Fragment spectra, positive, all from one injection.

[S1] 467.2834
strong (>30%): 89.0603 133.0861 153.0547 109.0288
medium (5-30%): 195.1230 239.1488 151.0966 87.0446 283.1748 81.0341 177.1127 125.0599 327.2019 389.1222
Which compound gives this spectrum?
By mass alone: 153.0547 C8H9O3+, 151.0966 C6H15O4+, 133.0861 C6H13O3+, 125.0599 C7H9O2+, 109.0288 C6H5O2+, 89.0603 C4H9O2+, 87.0446 C4H7O2+, 81.0341 C5H5O+. No confident formula. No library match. Elutes at 290 s.

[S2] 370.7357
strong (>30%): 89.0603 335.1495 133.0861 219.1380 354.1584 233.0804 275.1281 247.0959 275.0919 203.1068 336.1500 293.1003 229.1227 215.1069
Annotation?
By mass alone: 133.0861 C6H13O3+, 89.0603 C4H9O2+. No confident formula. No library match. Elutes at 301 s.

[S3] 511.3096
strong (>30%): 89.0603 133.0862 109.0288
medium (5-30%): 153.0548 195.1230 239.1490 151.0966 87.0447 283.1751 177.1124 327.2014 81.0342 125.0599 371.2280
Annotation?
By mass alone: 153.0548 C8H9O3+, 151.0966 C6H15O4+, 133.0862 C6H13O3+, 125.0599 C7H9O2+, 109.0288 C6H5O2+, 89.0603 C4H9O2+, 87.0447 C4H7O2+, 81.0342 C5H5O+. Formula candidates: C24H47O11+ (92% of fragment height). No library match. Elutes at 302 s.

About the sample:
Source given for the study: environmental samples
Acquired on: Q Exactive
Preparation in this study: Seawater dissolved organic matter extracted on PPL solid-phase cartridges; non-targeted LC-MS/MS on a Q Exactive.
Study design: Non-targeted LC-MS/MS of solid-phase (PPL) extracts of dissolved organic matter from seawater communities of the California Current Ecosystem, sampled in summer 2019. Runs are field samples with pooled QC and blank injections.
Run details: setting: California Current Ecosystem, summer 2019; extract: PPL solid-phase extraction; material: seawater dissolved organic matter, PPL extract
Study: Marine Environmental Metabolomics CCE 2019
